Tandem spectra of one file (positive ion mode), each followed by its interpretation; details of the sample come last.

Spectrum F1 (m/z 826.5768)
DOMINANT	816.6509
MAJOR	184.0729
Best ion formula, uncertain: C49H81NO7P+. Much of the strong signal is not assigned to this ion. RT = 7.7 min

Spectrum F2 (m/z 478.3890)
DOMINANT	149.0225 [C8H5O3+]
MINOR	88.1122 [C5H14N+]; 167.0329 [C8H7O4+]; 279.1605; 391.2818 [C24H39O4+ loss of C5H13N]; 478.3911 [C29H52NO4+ (precursor)]
Best ion formula, uncertain: C29H52NO4+. Estimated probability 0.83. RT = 7.8 min

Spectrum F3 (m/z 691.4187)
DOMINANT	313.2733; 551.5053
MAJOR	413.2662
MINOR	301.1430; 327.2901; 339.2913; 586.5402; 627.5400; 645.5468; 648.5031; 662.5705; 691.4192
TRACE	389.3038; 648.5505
Ion formula C40H60NaO8+; adduct and structure open. This scan alone may not settle the call. Much of the strong signal is not assigned to this ion. RT = 7.8 min

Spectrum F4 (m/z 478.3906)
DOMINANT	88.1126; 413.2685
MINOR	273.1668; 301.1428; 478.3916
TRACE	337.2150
Best ion formula, uncertain: C29H52NO4+. Possibly formed in the source. Much of the strong signal is not assigned to this ion. RT = 8.2 min

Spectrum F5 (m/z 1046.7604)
DOMINANT	1046.7596 [C64H105NO8P+ (precursor)]
MINOR	184.0725 [C5H15NO4P+]; 1043.4227
TRACE	124.9995 [C2H6O4P+]; 184.9606; 736.5302; 946.7313 [C63H96NO5+]; 983.6556; 1042.7323; 1044.8359
Ion C64H105NO8P+, likely [M+H]+ of C64H104NO8P; structure open. Estimated probability 0.79. RT = 8.2 min

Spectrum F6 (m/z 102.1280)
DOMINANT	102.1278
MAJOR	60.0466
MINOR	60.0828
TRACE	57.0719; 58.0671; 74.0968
Best ion formula, uncertain: C6H16N+. RT = 8.5 min

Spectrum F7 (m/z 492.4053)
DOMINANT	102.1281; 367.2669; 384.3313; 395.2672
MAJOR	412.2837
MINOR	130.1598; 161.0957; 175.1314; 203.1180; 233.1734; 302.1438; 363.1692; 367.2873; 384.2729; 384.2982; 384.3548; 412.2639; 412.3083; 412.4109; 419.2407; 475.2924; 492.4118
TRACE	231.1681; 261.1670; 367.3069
Best ion formula, uncertain: C30H54NO4+. This scan alone may not settle the call. Much of the strong signal is not assigned to this ion. RT = 8.6 min

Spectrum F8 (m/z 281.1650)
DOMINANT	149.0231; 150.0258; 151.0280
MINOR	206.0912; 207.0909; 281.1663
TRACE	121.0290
Best ion formula, uncertain: C16H23O4+. The selected precursor is its M+2 isotope peak. RT = 9.6 min

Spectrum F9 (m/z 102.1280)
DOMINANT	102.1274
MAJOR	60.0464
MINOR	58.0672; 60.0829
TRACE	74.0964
Best ion formula, uncertain: C6H16N+. RT = 9.7 min

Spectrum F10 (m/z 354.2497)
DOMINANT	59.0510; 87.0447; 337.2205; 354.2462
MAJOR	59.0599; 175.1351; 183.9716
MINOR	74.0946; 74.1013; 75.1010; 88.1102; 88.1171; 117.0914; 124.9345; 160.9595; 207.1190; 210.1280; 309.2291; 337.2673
Best ion formula, uncertain: C16H36NO7+. The call may need more than this one scan. RT = 9.9 min

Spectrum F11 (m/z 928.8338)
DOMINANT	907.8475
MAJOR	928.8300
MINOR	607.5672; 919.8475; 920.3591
Best ion formula, uncertain: C59H110NO6+. Much of the strong signal is not assigned to this ion. RT = 10.8 min

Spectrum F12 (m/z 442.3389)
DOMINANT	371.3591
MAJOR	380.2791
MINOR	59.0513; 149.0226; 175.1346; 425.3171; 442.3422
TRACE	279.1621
Best ion formula, uncertain: C21H48NO8+. This scan alone may not settle the call. Much of the strong signal is not assigned to this ion. RT = 11.1 min

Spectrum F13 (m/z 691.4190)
DOMINANT	413.2663
MAJOR	301.1400 [C16H22NaO4+]; 691.4164 [C40H60NaO8+ (precursor)]
MINOR	558.4274
Best ion formula, uncertain: C40H60NaO8+. Estimated probability 0.68. RT = 11.6 min

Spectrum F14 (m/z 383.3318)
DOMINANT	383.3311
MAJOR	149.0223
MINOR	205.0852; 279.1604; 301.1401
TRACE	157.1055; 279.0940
Best ion formula, uncertain: C27H43O+. The call may need more than this one scan. RT = 12.7 min

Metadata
Sample origin: Mus musculus
This injection: material: retinal tissue; time: 1 year old; method: QTOF positive mode; genotype: ABCA1/ABCG1 double knockout, RPE specific (Tyrosinase Cre); sex: female
Title: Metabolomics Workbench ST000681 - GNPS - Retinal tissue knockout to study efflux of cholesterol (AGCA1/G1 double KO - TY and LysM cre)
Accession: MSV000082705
